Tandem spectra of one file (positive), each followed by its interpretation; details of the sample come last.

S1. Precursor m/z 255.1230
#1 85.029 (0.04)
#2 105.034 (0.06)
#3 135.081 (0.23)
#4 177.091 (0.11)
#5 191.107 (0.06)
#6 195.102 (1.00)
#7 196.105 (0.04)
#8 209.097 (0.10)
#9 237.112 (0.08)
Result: [M+H]+ of C13H18O5; a weak lead is 3,4-dimethyl-5-carboxyethyl-2-furanbutanoic acid, Cc1c(CCCC(=O)O)oc(CCC(=O)O)c1C or something close to it. It comes off at 3.5 min.
Fragment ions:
  85.029 = C4H5O2+
  105.034 = C7H5O+
  135.081 = C9H11O+
  177.091 = C11H13O2+ (loss of C2H6O3)
  191.107 = C12H15O2+ (loss of CH2O2 + H2O)
  195.102 = C11H15O3+ (loss of C2H4O2)
  237.112 = C13H17O4+ (loss of H2O)
Chance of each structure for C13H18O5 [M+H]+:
  3,4-dimethyl-5-carboxyethyl-2-furanbutanoic acid, Cc1c(CCCC(=O)O)oc(CCC(=O)O)c1C, p=0.33
  4-methyl-5-carboxyethyl-2-furanpentanoic acid, Cc1cc(CCCCC(=O)O)oc1CCC(=O)O, p=0.19
  other, p=0.48

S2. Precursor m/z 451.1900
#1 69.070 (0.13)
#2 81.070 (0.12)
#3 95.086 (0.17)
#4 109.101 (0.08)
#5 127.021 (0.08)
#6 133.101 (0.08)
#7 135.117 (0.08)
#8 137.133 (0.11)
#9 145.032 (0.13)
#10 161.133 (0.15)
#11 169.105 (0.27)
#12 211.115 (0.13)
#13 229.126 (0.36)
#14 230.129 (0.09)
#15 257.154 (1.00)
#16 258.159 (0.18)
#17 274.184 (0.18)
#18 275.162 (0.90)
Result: Fragments with one fitting formula: 161.133 C12H17+, 137.133 C10H17+, 135.117 C10H15+, 133.101 C10H13+, 109.101 C8H13+, 95.086 C7H11+, 81.070 C6H9+, 69.070 C5H9+. Formula candidates: C22H31N2O6S+, score 0.28. It comes off at 3.5 min.

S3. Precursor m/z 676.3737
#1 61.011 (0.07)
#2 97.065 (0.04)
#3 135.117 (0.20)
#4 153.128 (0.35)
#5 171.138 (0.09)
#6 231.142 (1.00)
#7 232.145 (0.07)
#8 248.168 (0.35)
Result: Formula candidates: C33H58NO11S+, score 0.51. Under C33H58NO11S+: assigned ions: 248.168 C12H26NO2S+, 231.142 C12H23O2S+, 171.138 C10H19O2+, 153.128 C10H17O+, 135.117 C10H15+, 97.065 C6H9O+, 61.011 C2H5S+. It comes off at 3.6 min.

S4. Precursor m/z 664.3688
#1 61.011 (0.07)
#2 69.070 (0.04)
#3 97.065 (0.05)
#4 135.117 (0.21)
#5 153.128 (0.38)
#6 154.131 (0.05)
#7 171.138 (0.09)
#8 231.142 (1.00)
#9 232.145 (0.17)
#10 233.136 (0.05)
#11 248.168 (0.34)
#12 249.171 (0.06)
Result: Tentative composition C33H55NNaO11+. Another ion of the same compound would help confirm this. Some main peaks are unassigned, so the spectrum may be mixed. It comes off at 3.6 min.

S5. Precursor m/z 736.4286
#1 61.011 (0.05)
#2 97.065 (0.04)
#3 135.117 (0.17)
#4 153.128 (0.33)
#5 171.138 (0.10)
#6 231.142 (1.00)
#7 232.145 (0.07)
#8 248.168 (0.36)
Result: Fragments with one fitting formula: 135.117 C10H15+. Formula candidates: C36H66NO12S+, score 0.18. It comes off at 3.6 min.

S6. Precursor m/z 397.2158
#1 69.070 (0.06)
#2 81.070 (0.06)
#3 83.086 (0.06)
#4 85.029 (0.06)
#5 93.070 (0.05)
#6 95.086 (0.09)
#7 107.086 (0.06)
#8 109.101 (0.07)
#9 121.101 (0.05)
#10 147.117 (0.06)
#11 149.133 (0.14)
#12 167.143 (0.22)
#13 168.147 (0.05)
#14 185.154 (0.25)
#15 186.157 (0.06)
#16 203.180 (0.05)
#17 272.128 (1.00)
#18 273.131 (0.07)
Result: Fragments with one fitting formula: 149.133 C11H17+, 147.117 C11H15+, 109.101 C8H13+, 107.086 C8H11+, 95.086 C7H11+, 85.029 C4H5O2+, 83.086 C6H11+, 81.070 C6H9+, 69.070 C5H9+. It comes off at 3.6 min.

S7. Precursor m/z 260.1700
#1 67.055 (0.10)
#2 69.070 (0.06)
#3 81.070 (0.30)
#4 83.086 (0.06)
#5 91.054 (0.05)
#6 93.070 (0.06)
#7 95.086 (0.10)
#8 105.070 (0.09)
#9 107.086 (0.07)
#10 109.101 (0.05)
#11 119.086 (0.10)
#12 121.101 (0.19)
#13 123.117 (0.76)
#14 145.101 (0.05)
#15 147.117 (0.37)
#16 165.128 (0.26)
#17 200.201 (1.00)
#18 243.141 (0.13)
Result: Fragments with one fitting formula: 123.117 C9H15+, 109.101 C8H13+, 95.086 C7H11+, 83.086 C6H11+, 81.070 C6H9+, 69.070 C5H9+, 67.055 C5H7+. It comes off at 3.6 min.

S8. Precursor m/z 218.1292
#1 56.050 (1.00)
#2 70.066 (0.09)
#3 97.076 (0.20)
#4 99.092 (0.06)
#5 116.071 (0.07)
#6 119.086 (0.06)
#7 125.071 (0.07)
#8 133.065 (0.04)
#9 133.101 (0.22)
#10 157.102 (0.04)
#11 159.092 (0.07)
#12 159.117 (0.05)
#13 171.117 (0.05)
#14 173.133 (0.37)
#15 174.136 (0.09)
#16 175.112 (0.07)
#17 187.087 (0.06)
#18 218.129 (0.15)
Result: [M+H]+ of C12H15N3O, probably Noramidopyrine, CNc1c(C)n(C)n(-c2ccccc2)c1=O. Likely class: Azoles. It comes off at 3.6 min.
Fragment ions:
  56.050 = C3H6N+
  70.066 = C4H8N+
  97.076 = C5H9N2+
  99.092 = C5H11N2+
  119.086 = C9H11+ (loss of C3H5N3O)
  125.071 = C6H9N2O+ (loss of C6H7N)
  133.065 = C9H9O+ (loss of C3H7N3)
  133.101 = C10H13+ (loss of C2H3N3O)
  159.092 = C10H11N2+ (loss of C2H5NO)
  187.087 = C11H11N2O+ (loss of CH5N)
  218.129 = C12H16N3O+ precursor
Chance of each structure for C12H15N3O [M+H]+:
  Noramidopyrine, CNc1c(C)n(C)n(-c2ccccc2)c1=O, p=0.73
  other, p=0.27

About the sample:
Organism: Homo sapiens
Acquired on: Q Exactive
Run details: method: C18 positive ESI, Q Exactive; clinical group: healthy; extract: methanol; material: urine
Study: Amerindians UrbanizationGradient
